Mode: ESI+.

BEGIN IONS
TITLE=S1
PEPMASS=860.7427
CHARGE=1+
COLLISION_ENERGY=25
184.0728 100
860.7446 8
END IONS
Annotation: Likely formula C50H102NO7P ([M+H]+, ion C50H103NO7P+). RT 16.1 min.
Assigned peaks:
  860.7446 C50H103NO7P+ precursor
  184.0728 C5H15NO4P+

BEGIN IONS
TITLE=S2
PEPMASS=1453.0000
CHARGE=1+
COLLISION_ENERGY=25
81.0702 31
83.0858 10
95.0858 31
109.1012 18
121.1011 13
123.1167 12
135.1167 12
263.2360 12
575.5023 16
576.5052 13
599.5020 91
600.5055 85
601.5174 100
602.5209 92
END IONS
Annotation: Best ion formula, uncertain: C81H145O17P2+. The selected precursor is its M+1 isotope peak. RT 16.1 min.

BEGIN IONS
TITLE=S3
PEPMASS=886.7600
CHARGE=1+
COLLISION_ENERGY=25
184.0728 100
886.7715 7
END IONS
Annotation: Likely formula C52H104NO7P ([M+H]+, ion C52H105NO7P+). Likely class: Glycerophospholipids. RT 16.1 min.
Assigned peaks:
  886.7715 C52H105NO7P+ precursor
  184.0728 C5H15NO4P+

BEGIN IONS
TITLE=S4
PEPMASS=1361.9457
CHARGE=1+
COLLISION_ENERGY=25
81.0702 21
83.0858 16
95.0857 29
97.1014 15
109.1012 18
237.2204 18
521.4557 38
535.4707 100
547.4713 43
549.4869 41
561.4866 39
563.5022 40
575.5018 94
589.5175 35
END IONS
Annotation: By mass alone: 109.1012 C8H13+, 97.1014 C7H13+, 95.0857 C7H11+, 83.0858 C6H11+, 81.0702 C6H9+. RT 16.1 min.

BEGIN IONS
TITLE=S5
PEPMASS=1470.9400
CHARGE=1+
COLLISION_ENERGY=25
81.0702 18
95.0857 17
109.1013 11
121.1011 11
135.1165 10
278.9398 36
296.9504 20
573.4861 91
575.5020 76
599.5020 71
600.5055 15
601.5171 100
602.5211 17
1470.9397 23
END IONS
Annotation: By mass alone: 135.1165 C10H15+, 121.1011 C9H13+, 109.1013 C8H13+, 95.0857 C7H11+, 81.0702 C6H9+. The spectrum may be mixed. RT 16.1 min.

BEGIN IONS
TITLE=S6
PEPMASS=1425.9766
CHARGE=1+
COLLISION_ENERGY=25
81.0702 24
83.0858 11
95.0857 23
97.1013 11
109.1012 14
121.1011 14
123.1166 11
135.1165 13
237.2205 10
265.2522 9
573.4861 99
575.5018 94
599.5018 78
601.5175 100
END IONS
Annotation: Composition C79H143O17P2+; not identified further. Some main peaks are unassigned, so the spectrum may be mixed. RT 16.1 min.

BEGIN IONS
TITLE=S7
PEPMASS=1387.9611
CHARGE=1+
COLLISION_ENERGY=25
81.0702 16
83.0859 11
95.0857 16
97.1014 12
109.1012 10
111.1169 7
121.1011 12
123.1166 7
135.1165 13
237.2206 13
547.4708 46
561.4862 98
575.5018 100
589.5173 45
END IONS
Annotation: By mass alone: 135.1165 C10H15+, 123.1166 C9H15+, 121.1011 C9H13+, 111.1169 C8H15+, 109.1012 C8H13+, 97.1014 C7H13+, 95.0857 C7H11+, 83.0859 C6H11+, 81.0702 C6H9+. RT 16.2 min.

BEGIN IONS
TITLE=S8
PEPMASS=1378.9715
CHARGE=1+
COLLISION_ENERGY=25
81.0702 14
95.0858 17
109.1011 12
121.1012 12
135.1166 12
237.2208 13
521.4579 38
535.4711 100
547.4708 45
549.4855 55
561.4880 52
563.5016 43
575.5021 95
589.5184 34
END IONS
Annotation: By mass alone: 135.1166 C10H15+, 121.1012 C9H13+, 109.1011 C8H13+, 95.0858 C7H11+, 81.0702 C6H9+. RT 16.2 min.

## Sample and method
Organism or sample type: Homo sapiens
Mass spectrometer: ABI Sciex 6600 TripleTOF
Genotype: wild type
Material: Cultured cells
Strain: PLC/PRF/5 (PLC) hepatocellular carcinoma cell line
Run details: chromatography: HILIC; ACQUITY UPLC BEH Amide (100 x 2.1mm,1.7um)
Project: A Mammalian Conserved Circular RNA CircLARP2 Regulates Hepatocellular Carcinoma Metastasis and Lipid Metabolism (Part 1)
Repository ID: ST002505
